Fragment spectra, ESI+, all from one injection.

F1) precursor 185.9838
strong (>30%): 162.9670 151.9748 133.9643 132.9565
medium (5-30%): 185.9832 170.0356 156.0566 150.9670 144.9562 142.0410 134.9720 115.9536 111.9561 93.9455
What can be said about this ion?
Reads as inorganic or metal-containing ion. tR 410 s.

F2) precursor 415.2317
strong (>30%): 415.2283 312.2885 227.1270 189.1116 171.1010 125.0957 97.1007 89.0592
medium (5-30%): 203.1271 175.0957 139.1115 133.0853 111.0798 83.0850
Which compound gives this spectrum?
By mass alone: 171.1010 C9H15O3+, 139.1115 C9H15O+, 133.0853 C6H13O3+, 125.0957 C8H13O+, 111.0798 C7H11O+, 97.1007 C7H13+, 89.0592 C4H9O2+, 83.0850 C6H11+. Possible markers: 133.0853 (polyethylene glycol unit), 89.0592 (polyethylene glycol unit). tR 415 s.

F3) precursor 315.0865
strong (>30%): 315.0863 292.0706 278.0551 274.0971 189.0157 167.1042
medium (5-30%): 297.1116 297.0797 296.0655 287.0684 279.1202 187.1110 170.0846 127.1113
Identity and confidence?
Unknown. tR 417 s.

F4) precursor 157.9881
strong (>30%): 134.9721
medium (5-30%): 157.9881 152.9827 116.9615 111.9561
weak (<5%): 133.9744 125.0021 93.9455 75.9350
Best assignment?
Reads as inorganic or metal-containing ion. tR 421 s.

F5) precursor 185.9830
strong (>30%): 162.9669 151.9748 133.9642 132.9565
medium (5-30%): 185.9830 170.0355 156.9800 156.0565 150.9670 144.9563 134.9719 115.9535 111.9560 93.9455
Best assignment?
Reads as inorganic or metal-containing ion. tR 425 s.

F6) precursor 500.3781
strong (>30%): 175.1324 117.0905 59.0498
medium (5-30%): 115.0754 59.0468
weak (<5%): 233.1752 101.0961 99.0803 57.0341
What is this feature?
Likely PPG (8), CC(O)COC(C)COC(C)COC(C)COC(C)COC(C)COC(C)COC(C)CO (C24H50O9, [M+NH4]+). Class: Organooxygen compounds. tR 431 s.
Annotated peaks: 59.0498 C3H7O+; 101.0961 C6H13O+; 115.0754 C6H11O2+; 117.0905 C6H13O2+; 175.1324 C9H19O3+
Structure candidates for C24H50O9 [M+NH4]+, most likely first: PPG (8), CC(O)COC(C)COC(C)COC(C)COC(C)COC(C)COC(C)COC(C)CO, p=0.85; not listed, p=0.15

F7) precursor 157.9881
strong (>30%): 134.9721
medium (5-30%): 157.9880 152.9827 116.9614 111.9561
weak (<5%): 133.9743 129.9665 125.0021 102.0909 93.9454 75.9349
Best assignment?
Reads as inorganic or metal-containing ion. tR 434 s.

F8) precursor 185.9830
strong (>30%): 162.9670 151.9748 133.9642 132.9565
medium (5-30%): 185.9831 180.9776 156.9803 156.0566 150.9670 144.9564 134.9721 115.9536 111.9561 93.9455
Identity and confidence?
Reads as inorganic or metal-containing ion. tR 437 s.

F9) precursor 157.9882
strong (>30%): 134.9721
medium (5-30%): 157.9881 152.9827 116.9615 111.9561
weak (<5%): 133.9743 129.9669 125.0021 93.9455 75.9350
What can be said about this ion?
Reads as inorganic or metal-containing ion. tR 445 s.

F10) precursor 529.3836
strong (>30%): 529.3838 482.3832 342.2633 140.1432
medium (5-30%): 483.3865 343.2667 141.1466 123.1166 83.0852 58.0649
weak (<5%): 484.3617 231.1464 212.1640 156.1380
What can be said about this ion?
C28H53N2O7+; most likely C28H52N2O7 as [M+H]+. No structure assigned. tR 446 s.
Annotated peaks: 58.0649 C3H8N+; 83.0852 C6H11+; 123.1166 C9H15+; 140.1432 C9H18N+; 342.2633 C19H36NO4+ (C9H17NO3 lost); 529.3838 precursor

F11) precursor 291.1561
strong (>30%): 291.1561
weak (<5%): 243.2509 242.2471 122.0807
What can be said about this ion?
Composition C15H24NaO4+; not identified further. Another ion of the same compound would help confirm this. tR 450 s.

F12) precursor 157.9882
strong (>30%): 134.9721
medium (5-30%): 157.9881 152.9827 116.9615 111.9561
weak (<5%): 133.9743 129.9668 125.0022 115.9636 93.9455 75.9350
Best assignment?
Reads as inorganic or metal-containing ion. tR 451 s.

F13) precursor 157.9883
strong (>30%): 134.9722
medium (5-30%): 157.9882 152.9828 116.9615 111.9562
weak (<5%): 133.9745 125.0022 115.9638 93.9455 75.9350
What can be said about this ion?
Reads as inorganic or metal-containing ion. tR 460 s.

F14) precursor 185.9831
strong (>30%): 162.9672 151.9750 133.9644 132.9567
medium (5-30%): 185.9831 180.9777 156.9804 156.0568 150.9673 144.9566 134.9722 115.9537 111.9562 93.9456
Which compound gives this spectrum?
Reads as inorganic or metal-containing ion. tR 461 s.

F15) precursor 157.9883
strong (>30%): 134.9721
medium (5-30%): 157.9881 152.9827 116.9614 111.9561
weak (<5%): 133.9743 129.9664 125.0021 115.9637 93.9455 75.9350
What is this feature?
Reads as inorganic or metal-containing ion. tR 462 s.

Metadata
Source given for the study: environmental samples
Instrument: LTQ Orbitrap Elite
Material: aerosol
Method: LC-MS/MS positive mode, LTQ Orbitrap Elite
Latitude and longitude as deposited: 32.87 N, 117.25 W
Setting: coastal air
Project: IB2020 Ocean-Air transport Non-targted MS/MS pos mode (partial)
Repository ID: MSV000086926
